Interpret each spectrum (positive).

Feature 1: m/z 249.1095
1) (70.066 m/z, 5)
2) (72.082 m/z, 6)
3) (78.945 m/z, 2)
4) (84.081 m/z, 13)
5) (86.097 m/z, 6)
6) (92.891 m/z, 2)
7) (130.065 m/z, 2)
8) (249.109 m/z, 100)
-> By mass alone: 130.065 C9H8N+, 86.097 C5H12N+, 84.081 C5H10N+, 72.082 C4H10N+, 70.066 C4H8N+. Commonly read as 130.065 (indole methylene), 86.097 (leucine or isoleucine immonium), 84.081 (lysine or pipecolate immonium), though other structures fit. Retention time: 162 s.

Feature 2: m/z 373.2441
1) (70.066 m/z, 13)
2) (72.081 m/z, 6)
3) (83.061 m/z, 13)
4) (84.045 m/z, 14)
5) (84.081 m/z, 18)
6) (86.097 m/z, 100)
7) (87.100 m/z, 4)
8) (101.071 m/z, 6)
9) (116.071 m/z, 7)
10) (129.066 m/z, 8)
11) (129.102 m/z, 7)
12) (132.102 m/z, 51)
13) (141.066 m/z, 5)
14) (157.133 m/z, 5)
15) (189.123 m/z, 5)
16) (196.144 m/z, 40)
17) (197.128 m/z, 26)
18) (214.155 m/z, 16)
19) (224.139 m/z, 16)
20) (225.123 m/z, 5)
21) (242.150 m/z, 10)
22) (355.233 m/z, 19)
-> Tentatively Gln-Leu-Ile, CCC(C)C(NC(=O)C(CC(C)C)NC(=O)C(N)CCC(N)=O)C(=O)O or a related isomer (C17H32N4O5, [M+H]+). Confidence 0.52. Retention time: 160 s.
Candidates for C17H32N4O5 [M+H]+, with the chance of each: Gln-Ile-Leu, CCC(C)C(NC(=O)C(N)CCC(N)=O)C(=O)NC(CC(C)C)C(=O)O (0.08) | Gln-Leu-Ile, CCC(C)C(NC(=O)C(CC(C)C)NC(=O)C(N)CCC(N)=O)C(=O)O (0.05) | Gln-Leu-Leu, CC(C)CC(NC(=O)C(CC(C)C)NC(=O)C(N)CCC(N)=O)C(=O)O (0.05) | something else (0.82)
Peak formulas, by exact mass: 355.233: C17H31N4O4+ (H2O lost) | 242.150: C11H20N3O3+ | 225.123: C11H17N2O3+ | 224.139: C11H18N3O2+ | 214.155: C10H20N3O2+ | 197.128: C10H17N2O2+ | 196.144: C10H18N3O+ | 189.123: C8H17N2O3+ | 157.133: C8H17N2O+ | 141.066: C6H9N2O2+ | 132.102: C6H14NO2+ | 129.102: C6H13N2O+ | 129.066: C5H9N2O2+ | 116.071: C5H10NO2+ | 101.071: C4H9N2O+ | 86.097: C5H12N+ | 84.081: C5H10N+ | 84.045: C4H6NO+ | 83.061: C4H7N2+ | 72.081: C4H10N+ | 70.066: C4H8N+

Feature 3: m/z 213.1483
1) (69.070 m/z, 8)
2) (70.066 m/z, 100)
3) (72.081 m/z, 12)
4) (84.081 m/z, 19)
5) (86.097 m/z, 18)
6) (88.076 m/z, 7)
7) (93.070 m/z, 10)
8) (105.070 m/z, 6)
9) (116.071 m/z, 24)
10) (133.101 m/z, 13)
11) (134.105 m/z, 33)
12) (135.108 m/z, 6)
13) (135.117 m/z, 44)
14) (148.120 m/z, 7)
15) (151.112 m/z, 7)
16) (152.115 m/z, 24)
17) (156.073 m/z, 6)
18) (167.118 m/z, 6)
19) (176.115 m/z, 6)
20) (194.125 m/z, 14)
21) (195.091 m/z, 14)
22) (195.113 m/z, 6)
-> By mass alone: 167.118 C9H15N2O+, 151.112 C10H15O+, 135.117 C10H15+, 93.070 C7H9+, 69.070 C5H9+. Retention time: 161 s.

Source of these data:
Organism or sample type: Rattus norvegicus
MS platform: Q Exactive
Study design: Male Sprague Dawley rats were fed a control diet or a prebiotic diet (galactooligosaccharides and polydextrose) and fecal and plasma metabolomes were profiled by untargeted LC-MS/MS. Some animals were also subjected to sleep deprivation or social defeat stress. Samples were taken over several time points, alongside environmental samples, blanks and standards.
Sample: treatment: control diet; material: feces; extract: methanol-water methanol-water (1:1); strain: Sprague Dawley; method: C18 reverse phase, positive mode, Q Exactive; latitude and longitude as deposited: 42.06 N, 87.67 W; time: time point 1
Title: ONR Primary - Stool and Plasma
